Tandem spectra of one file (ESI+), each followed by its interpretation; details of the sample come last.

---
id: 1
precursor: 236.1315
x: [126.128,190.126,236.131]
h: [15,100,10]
label: ["C8H16N+","C9H20NOS+ (loss of CH2O2)","precursor"]
Likely formula C10H21NO3S ([M+H]+, ion C10H22NO3S+). Class: Carboxylic acids and derivatives. (p = 0.90). tR 2.4 min.

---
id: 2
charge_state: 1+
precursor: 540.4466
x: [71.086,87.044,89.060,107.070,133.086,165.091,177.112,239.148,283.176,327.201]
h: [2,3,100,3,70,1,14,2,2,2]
Tentatively CCCCCCCCCCCCCCOCCOCCOCCOCCOCCOCCOCCO or a related isomer (C28H58O8, [M+NH4]+). Class: Organooxygen compounds. (p = 0.59). tR 12.0 min.
Possible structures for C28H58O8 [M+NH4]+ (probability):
CCCCCCCCCCCCCCOCCOCCOCCOCCOCCOCCOCCO 0.59
something else 0.41

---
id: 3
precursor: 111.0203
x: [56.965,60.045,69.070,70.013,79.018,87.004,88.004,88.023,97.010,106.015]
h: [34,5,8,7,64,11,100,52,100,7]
No formula scored well. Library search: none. tR 4.8 min.

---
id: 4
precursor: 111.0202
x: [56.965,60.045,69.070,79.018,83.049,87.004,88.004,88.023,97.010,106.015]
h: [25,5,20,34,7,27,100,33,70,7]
No formula scored well. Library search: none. tR 6.8 min.

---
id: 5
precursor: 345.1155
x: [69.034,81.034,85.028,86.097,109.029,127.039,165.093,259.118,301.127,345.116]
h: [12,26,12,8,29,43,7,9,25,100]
Precursor loses CO2 to 301.127. Low-mass fragments fit 127.039 C6H7O3+, 109.029 C6H5O2+, 86.097 C5H12N+, 85.028 C4H5O2+, 81.034 C5H5O+, 69.034 C4H5O+. No formula scored well. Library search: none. tR 4.4 min.

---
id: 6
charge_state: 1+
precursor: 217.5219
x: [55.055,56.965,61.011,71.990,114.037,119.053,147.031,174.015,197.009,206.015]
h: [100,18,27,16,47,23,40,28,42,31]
No formula scored well. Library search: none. tR 5.2 min.

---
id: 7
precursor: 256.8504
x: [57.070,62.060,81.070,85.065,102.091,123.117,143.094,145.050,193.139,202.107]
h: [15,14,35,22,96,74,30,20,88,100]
No formula scored well. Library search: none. tR 3.3 min.

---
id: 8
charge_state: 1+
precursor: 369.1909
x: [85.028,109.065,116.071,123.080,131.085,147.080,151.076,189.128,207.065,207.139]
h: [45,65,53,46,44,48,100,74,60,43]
Precursor loses C6H10O5 to 207.139, C6H12O6 to 189.128. Low-mass fragments fit 151.076 C9H11O2+, 147.080 C10H11O+, 131.085 C10H11+, 123.080 C8H11O+, 116.071 C5H10NO2+, 109.065 C7H9O+, 85.028 C4H5O2+. No formula scored well. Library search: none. tR 4.6 min.

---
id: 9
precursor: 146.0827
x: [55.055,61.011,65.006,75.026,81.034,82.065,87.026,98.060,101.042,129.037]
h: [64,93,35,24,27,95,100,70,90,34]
Low-mass fragments fit 98.060 C5H8NO+, 82.065 C5H8N+, 55.055 C4H7+. No formula scored well. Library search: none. tR 2.0 min.

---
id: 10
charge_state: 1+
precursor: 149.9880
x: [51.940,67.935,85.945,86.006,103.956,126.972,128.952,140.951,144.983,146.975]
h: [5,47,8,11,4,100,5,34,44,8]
Reads as inorganic or metal-containing ion. (p = 0.80). tR 13.3 min.

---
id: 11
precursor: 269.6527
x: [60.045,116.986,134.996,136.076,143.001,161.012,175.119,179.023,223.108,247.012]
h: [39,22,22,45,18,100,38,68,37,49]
Low-mass fragments fit 60.045 C2H6NO+. No formula scored well. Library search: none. tR 3.0 min.

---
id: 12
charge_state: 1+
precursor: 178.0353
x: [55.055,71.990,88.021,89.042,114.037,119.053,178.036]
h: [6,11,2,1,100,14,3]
label: ["C4H7+","C2H2NS+",null,null,"C5H8NS+ (loss of CH4OS)","C5H11OS+ (loss of CHNS)","precursor"]
[M+H]+ of C6H11NOS2; best candidate, uncertain: sulforaphane, C[S+]([O-])CCCCN=C=S. Class: Sulfoxides. (p = 0.53). tR 7.0 min.
Possible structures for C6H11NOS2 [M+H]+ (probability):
sulforaphane, C[S+]([O-])CCCCN=C=S 0.53
something else 0.47

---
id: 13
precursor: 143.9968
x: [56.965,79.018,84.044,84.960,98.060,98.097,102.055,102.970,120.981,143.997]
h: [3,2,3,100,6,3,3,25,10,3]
Reads as calcium adduct ion (CaC3H6NO3+). (p = 0.58). tR 14.1 min.

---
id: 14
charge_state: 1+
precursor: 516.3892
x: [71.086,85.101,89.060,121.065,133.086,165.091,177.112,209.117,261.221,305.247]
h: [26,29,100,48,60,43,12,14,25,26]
label: ["C5H11+","C6H13+",null,"C8H9O+",null,"C10H13O2+",null,"C12H17O3+","C18H29O+",null]
Tentatively CCCCCCCCCCc1ccc(OCCOCCOCCOCCOCCOCCO)cc1 or a related isomer (C28H50O7, [M+NH4]+). (p = 0.52). tR 11.2 min.
Possible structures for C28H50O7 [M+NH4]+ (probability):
CCCCCCCCCCc1ccc(OCCOCCOCCOCCOCCOCCO)cc1 0.30
CCCCCCCC(C)(C)c1ccc(OCCOCCOCCOCCOCCOCCO)cc1 (in silico) 0.03
something else 0.67

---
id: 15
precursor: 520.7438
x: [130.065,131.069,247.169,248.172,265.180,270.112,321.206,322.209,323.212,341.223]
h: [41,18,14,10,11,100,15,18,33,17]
Low-mass fragments fit 130.065 C9H8N+. No formula scored well. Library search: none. tR 7.2 min.

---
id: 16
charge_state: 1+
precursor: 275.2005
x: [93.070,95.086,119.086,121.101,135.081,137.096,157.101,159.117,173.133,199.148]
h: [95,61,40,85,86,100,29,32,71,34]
label: ["C7H9+","C7H11+","C9H11+","C9H13+","C9H11O+","C9H13O+","C12H13+","C12H15+","C13H17+","C15H19+ (loss of C3H8O2)"]
The ion is C18H27O2+. This scan alone may not settle the call. (p = 0.98). tR 9.6 min.

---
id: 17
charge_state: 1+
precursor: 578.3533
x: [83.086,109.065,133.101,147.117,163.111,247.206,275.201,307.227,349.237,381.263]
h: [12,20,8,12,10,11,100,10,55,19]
label: ["C6H11+","C7H9O+","C10H13+","C11H15+","C11H15O+","C17H27O+","C18H27O2+","C19H31O3+",null,"C22H37O5+"]
Likely formula C28H48O11 ([M+NH4]+, ion C28H52NO11+). (p = 0.89). tR 8.9 min.

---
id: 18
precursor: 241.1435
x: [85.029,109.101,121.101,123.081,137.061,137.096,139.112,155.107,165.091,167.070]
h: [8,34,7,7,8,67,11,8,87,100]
label: ["C4H5O2+","C8H13+","C9H13+","C8H11O+","C8H9O2+","C9H13O+","C9H15O+","C9H15O2+ (loss of C4H6O2)","C10H13O2+ (loss of C3H8O2)","C9H11O3+ (loss of C4H10O)"]
Likely formula C13H20O4 ([M+H]+, ion C13H21O4+). (p = 0.90). tR 3.6 min.

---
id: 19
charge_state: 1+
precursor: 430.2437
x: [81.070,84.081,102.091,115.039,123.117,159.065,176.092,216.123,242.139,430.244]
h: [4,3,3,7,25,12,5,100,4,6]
label: [null,null,null,"C5H7O3+ from *C(=O)CCC(=O)OC","C9H15+","C7H11O4+ from *CCOC(=O)CCC(=O)OC","C7H14NO4+","C10H18NO4+","C12H20NO4+","precursor"]
Likely COC(=O)CCC(=O)OCCN1C(C)(C)CC(OC(=O)CCC(=O)OC)CC1(C)C (C21H35NO8, [M+H]+). Class: Carboxylic acids and derivatives. (p = 0.77). tR 5.1 min.
Possible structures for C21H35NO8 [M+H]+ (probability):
COC(=O)CCC(=O)OCCN1C(C)(C)CC(OC(=O)CCC(=O)OC)CC1(C)C 0.77
something else 0.23

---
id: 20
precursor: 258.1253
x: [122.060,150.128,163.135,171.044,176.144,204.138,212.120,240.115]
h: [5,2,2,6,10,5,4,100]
label: ["C7H8NO+",null,null,null,"C12H18N+ (loss of CH3ClO2)","C13H18NO+ (loss of H3ClO)","C12H19ClN+ (loss of CH2O2)","C13H19ClNO+ (loss of H2O)"]
Likely formula C13H20ClNO2 ([M+H]+, ion C13H21ClNO2+). (p = 0.88). tR 8.6 min.

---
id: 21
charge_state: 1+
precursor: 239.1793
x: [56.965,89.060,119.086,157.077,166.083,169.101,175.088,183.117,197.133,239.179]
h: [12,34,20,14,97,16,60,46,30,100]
Reads as calcium adduct ion (CaC12H27N2+). (p = 0.56). tR 9.7 min.

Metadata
Organism or sample type: Arabidopsis thaliana
Mass spectrometer: Q Exactive
Genotype: tt4-2 mutant expressing kava CHS
Study: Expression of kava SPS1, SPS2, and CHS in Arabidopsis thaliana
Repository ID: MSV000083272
